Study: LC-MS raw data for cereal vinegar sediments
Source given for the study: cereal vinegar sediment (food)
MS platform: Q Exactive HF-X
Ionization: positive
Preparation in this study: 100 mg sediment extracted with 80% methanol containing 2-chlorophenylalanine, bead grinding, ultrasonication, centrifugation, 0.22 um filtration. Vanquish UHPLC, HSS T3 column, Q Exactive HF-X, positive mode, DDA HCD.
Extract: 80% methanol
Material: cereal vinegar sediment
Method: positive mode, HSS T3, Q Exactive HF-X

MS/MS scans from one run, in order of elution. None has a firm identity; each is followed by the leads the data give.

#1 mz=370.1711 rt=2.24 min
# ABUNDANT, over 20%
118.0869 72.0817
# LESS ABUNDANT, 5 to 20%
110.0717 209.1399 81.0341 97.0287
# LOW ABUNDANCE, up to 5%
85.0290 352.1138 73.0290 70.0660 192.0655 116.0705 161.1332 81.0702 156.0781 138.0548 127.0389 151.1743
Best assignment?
Formula candidates: C14H28NO10+ (74% of fragment height). Assuming C14H28NO10+: main product ions: 209.1399 C9H21O5+, 97.0287 C5H5O2+, 85.0290 C4H5O2+, 81.0341 C5H5O+, 73.0290 C3H5O2+.

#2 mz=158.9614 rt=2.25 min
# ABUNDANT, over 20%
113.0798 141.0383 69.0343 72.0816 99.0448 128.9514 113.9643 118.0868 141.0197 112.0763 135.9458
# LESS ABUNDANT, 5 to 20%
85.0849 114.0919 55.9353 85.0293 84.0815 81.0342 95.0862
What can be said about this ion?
Precursor loses CH2O to 128.9514.

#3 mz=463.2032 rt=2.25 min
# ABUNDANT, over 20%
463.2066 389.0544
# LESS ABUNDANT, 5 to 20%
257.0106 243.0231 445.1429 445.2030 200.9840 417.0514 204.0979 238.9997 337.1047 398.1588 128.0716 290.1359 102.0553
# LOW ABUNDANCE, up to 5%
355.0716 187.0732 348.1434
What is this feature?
By mass alone: 128.0716 C6H10NO2+, 102.0553 C4H8NO2+.

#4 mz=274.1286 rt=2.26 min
# ABUNDANT, over 20%
130.0504 [C5H8NO3+ loss of C7H12O3] 238.0718 97.0292 [C5H5O2+ loss of C7H15NO4] 142.0505 [C6H8NO3+ loss of C6H12O3] 192.0661 [C10H10NO3+ loss of C2H10O3]
# LESS ABUNDANT, 5 to 20%
256.0821 226.0718 [C10H12NO5+ loss of C2H8O] 256.1291 109.0291 [C6H5O2+ loss of C6H15NO4] 84.0452 [C4H6NO+ loss of C8H14O5] 127.0396 [C6H7O3+ loss of C6H13NO3] 114.0557 [C5H8NO2+ loss of C7H12O4] 164.0711 [C9H10NO2+ loss of C3H10O4]
# LOW ABUNDANCE, up to 5%
154.0502 [C7H8NO3+ loss of C5H12O3] 210.0768 [C10H12NO4+ loss of C2H8O2] 208.0611 239.0744 112.0401
What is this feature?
Ion formula probably C12H20NO6+. Confidence 0.90.

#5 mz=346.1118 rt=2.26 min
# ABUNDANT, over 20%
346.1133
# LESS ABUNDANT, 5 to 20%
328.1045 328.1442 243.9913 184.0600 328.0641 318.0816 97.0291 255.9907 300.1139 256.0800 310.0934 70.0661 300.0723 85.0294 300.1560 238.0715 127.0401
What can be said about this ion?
Ion formula probably C12H21NNaO9+. Another ion of the same compound would help confirm this.

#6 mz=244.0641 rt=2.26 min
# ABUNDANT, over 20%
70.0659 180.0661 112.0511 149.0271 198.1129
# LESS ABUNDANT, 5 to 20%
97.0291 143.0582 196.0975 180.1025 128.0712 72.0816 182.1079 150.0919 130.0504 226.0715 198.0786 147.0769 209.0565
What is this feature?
By mass alone: 150.0919 C9H12NO+, 130.0504 C5H8NO3+, 128.0712 C6H10NO2+, 97.0291 C5H5O2+, 72.0816 C4H10N+, 70.0659 C4H8N+. Often a marker: 70.0659 (proline immonium); isomers are possible.

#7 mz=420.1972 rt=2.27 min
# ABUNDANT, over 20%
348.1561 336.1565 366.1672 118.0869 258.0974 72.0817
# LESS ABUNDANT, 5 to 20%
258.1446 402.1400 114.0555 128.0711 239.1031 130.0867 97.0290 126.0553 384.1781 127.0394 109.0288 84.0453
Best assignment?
Precursor loses 3 H2O to 366.1672, C6H10O5 to 258.1446. By mass alone: 130.0867 C6H12NO2+, 128.0711 C6H10NO2+, 127.0394 C6H7O3+, 126.0553 C6H8NO2+, 118.0869 C5H12NO2+, 114.0555 C5H8NO2+, 109.0288 C6H5O2+, 97.0290 C5H5O2+, 84.0453 C4H6NO+, 72.0817 C4H10N+. Formula candidates: C17H30N3O9+ (84% of fragment height).

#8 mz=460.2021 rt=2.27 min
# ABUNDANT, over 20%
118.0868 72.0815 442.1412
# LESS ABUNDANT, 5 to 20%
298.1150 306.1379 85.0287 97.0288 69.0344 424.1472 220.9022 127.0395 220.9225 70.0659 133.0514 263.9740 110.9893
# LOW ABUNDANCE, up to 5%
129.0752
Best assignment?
By mass alone: 133.0514 C6H5N4+, 127.0395 C6H7O3+, 118.0868 C5H12NO2+, 97.0288 C5H5O2+, 85.0287 C4H5O2+, 72.0815 C4H10N+, 70.0659 C4H8N+, 69.0344 C4H5O+.

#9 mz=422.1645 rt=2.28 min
# ABUNDANT, over 20%
242.1031 [C11H16NO5+ loss of C6H12O6] 260.1135 [C11H18NO6+ loss of C6H10O5] 128.0711 [C6H10NO2+] 404.1583 [C17H26NO10+ loss of H2O]
# LESS ABUNDANT, 5 to 20%
116.0714 [C5H10NO2+] 394.1732 [C16H28NO10+ loss of CO] 338.2075 85.0293 [C4H5O2+] 376.1636 70.0660 [C4H8N+] 81.0342 [C5H5O+] 97.0291 [C5H5O2+] 111.0445 [C6H7O2+] 127.0395 [C6H7O3+] 232.1186 [C10H18NO5+ loss of C7H10O6] 123.0447 [C7H7O2+] 368.2182 130.0868 [C6H12NO2+]
Best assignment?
Ion formula probably C17H28NO11+. Another ion of the same compound would help confirm this. Confidence 0.65.

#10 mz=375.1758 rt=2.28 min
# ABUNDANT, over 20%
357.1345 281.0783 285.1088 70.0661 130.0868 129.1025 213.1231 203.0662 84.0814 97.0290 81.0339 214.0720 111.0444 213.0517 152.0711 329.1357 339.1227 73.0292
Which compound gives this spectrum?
Precursor loses C2H6O to 329.1357, C6H10O5 to 213.1231. By mass alone: 152.0711 C8H10NO2+, 130.0868 C6H12NO2+, 129.1025 C6H13N2O+, 111.0444 C6H7O2+, 97.0290 C5H5O2+, 84.0814 C5H10N+, 81.0339 C5H5O+, 73.0292 C3H5O2+, 70.0661 C4H8N+. Often a marker: 84.0814 (lysine or pipecolate immonium), 70.0661 (proline immonium); isomers are possible.

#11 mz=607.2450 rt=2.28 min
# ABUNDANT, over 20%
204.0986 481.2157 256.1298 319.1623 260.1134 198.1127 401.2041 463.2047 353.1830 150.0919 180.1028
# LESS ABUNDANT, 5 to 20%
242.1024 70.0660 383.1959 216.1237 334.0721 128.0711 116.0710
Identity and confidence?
By mass alone: 150.0919 C9H12NO+, 128.0711 C6H10NO2+, 116.0710 C5H10NO2+, 70.0660 C4H8N+. Often a marker: 70.0660 (proline immonium); isomers are possible. Formula candidates: C24H39N4O14+ (97% of fragment height).

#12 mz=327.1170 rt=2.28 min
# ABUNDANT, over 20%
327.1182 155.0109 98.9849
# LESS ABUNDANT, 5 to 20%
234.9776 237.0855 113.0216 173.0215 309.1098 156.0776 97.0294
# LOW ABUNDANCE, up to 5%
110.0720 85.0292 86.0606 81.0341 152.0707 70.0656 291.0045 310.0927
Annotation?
By mass alone: 156.0776 C6H10N3O2+, 110.0720 C5H8N3+, 97.0294 C5H5O2+, 86.0606 C4H8NO+, 85.0292 C4H5O2+, 81.0341 C5H5O+, 70.0656 C4H8N+.

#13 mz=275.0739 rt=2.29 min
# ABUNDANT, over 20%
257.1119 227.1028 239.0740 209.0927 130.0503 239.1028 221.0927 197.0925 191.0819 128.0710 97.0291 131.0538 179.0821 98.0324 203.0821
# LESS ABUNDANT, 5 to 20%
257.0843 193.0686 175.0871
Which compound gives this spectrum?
By mass alone: 130.0503 C5H8NO3+, 128.0710 C6H10NO2+, 97.0291 C5H5O2+.

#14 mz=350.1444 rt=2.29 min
# ABUNDANT, over 20%
350.1477 [C14H24NO9+ precursor] 284.1136 [C13H18NO6+ loss of CH6O3] 81.0343 [C5H5O+] 332.1345 [C14H22NO8+ loss of H2O] 267.1348 174.0769 [C7H12NO4+ loss of C7H12O5] 130.0870 [C6H12NO2+] 272.1145 [C12H18NO6+ loss of C2H6O3] 234.0977 [C9H16NO6+ loss of C5H8O3] 216.0873 [C9H14NO5+ loss of C5H10O4] 302.1245 [C13H20NO7+ loss of CH4O2] 254.1025 [C12H16NO5+ loss of C2H8O4] 111.0447 [C6H7O2+] 314.1302 314.1504
# LESS ABUNDANT, 5 to 20%
224.0921 [C11H14NO4+ loss of C3H10O5] 128.0714 [C6H10NO2+] 146.0812 [C6H12NO3+]
What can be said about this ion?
C14H24NO9+; most likely C14H23NO9 as [M+H]+. No structure assigned. Confidence 0.85.

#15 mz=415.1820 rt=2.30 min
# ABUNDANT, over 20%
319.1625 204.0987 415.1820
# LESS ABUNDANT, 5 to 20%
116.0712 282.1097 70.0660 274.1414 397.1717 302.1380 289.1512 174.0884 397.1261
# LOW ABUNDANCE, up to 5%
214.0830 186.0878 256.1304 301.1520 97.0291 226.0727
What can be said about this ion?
By mass alone: 174.0884 C6H12N3O3+, 116.0712 C5H10NO2+, 70.0660 C4H8N+. Formula candidates: C17H27N4O8+ (92% of fragment height).

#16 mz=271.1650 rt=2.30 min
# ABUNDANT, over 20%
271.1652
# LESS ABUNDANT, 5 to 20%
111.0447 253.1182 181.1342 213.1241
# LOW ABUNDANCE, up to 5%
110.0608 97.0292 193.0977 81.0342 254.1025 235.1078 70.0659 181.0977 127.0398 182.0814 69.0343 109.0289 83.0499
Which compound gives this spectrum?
By mass alone: 127.0398 C6H7O3+, 111.0447 C6H7O2+, 110.0608 C6H8NO+, 109.0289 C6H5O2+, 97.0292 C5H5O2+, 83.0499 C5H7O+, 81.0342 C5H5O+, 70.0659 C4H8N+, 69.0343 C4H5O+. Often a marker: 70.0659 (proline immonium); isomers are possible.

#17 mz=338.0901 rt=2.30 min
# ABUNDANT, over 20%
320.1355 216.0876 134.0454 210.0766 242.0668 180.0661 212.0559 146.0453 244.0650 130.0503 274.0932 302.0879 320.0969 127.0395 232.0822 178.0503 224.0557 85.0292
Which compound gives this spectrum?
By mass alone: 130.0503 C5H8NO3+, 127.0395 C6H7O3+, 85.0292 C4H5O2+.

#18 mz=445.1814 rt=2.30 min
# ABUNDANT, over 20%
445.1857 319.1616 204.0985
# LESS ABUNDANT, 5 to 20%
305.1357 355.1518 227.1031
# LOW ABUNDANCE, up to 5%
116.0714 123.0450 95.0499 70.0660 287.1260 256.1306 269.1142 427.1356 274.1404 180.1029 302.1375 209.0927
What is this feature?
By mass alone: 123.0450 C7H7O2+, 116.0714 C5H10NO2+, 95.0499 C6H7O+, 70.0660 C4H8N+.

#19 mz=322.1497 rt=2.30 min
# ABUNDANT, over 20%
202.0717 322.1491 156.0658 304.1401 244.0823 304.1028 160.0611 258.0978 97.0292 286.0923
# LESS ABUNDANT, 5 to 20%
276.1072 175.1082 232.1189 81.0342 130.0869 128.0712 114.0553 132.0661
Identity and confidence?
Precursor loses H2O to 304.1401. By mass alone: 160.0611 C6H10NO4+, 132.0661 C5H10NO3+, 130.0869 C6H12NO2+, 128.0712 C6H10NO2+, 114.0553 C5H8NO2+, 97.0292 C5H5O2+, 81.0342 C5H5O+.

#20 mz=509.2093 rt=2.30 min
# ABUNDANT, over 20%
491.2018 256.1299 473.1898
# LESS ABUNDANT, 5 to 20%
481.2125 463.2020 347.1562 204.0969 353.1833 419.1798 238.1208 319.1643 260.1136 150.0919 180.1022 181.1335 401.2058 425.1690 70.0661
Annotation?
Precursor loses H2O to 491.2018, 2 H2O to 473.1898. By mass alone: 150.0919 C9H12NO+.

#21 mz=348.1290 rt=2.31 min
# ABUNDANT, over 20%
173.0924 216.0875 [C9H14NO5+ loss of C5H8O4] 348.1302 [C14H22NO9+ precursor] 330.1178 136.0624 186.0764 [C8H12NO4+ loss of C6H10O5] 313.1408 302.1341 148.0609 [C5H10NO4+] 102.0556 [C4H8NO2+] 201.0876 168.0660 [C8H10NO3+ loss of C6H12O6] 70.0658 [C4H8N+] 138.0553 [C7H8NO2+] 155.0818 259.0928 156.0658 [C7H10NO3+ loss of C7H12O6] 286.1308 [C13H20NO6+ loss of CH2O3]
What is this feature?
The ion is C14H22NO9+. Another ion of the same compound would help confirm this. Confidence 0.93.

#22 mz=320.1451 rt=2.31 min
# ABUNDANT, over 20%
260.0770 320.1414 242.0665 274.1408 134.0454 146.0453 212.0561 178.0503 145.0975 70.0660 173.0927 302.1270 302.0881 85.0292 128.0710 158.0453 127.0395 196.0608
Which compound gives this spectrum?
Precursor loses CH2O2 to 274.1408. By mass alone: 173.0927 C7H13N2O3+, 145.0975 C6H13N2O2+, 128.0710 C6H10NO2+, 127.0395 C6H7O3+, 85.0292 C4H5O2+, 70.0660 C4H8N+. Often a marker: 70.0660 (proline immonium); isomers are possible.

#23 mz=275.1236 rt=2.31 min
# ABUNDANT, over 20%
275.1237 [C11H19N2O6+ precursor] 257.1122 227.1030 [C10H15N2O4+ loss of CH4O2] 209.0927 [C10H13N2O3+ loss of CH6O3] 191.0820 [C10H11N2O2+ loss of CH8O4] 239.1035 [C11H15N2O4+ loss of 2 H2O] 221.0928 [C11H13N2O3+ loss of 3 H2O]
# LESS ABUNDANT, 5 to 20%
197.0925 [C9H13N2O3+ loss of C2H6O3] 130.0503 [C5H8NO3+ loss of C6H11NO3] 239.0742 128.0711 [C6H10NO2+ loss of C5H9NO4] 179.0820 [C9H11N2O2+ loss of C2H8O4] 97.0291 [C5H5O2+ loss of C6H14N2O4] 131.0538 203.0820 [C11H11N2O2+ loss of H8O4] 98.0324 149.0715 [C8H9N2O+ loss of C3H10O5] 175.0870 [C10H11N2O+ loss of CH8O5]
Best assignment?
C11H19N2O6+; most likely C11H18N2O6 as [M+H]+. No structure assigned. Confidence 0.86.

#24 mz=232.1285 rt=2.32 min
# ABUNDANT, over 20%
72.0816 [C4H10N+ loss of C5H8N2O4]
# LESS ABUNDANT, 5 to 20%
186.0767 [C8H12NO4+ loss of CH6N2] 214.0718 214.1083 86.0608 [C4H8NO+ loss of C5H10N2O3]
# LOW ABUNDANCE, up to 5%
55.0550 [C4H7+ loss of C5H11N3O4] 115.0871 168.0660 116.0712 144.0661 186.1135 143.0818 129.0552 88.0764 142.0865 134.0454 158.0815 196.0976
Annotation?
C9H18N3O4+; most likely C9H17N3O4 as [M+H]+. No structure assigned. Confidence 0.74.

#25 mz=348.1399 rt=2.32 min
# ABUNDANT, over 20%
173.0926 [C7H13N2O3+ loss of C6H9NO5] 216.0874 [C9H14NO5+ loss of C4H8N2O3] 330.1184 186.0765 [C8H12NO4+ loss of C5H10N2O4] 302.1347 136.0625 201.0876 [C8H13N2O4+ loss of C5H9NO4] 102.0557 [C4H8NO2+] 148.0611 [C5H10NO4+] 168.0661 [C8H10NO3+ loss of C5H12N2O5] 138.0554 [C7H8NO2+] 155.0822 [C7H11N2O2+ loss of C6H11NO6] 70.0659 [C4H8N+] 313.1414
# LESS ABUNDANT, 5 to 20%
73.0293 [C3H5O2+] 198.0769 [C9H12NO4+ loss of C4H10N2O4] 259.0936 [C10H15N2O6+ loss of C3H7NO2] 312.1082
Identity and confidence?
Ion formula probably C13H22N3O8+. Confidence 0.69.
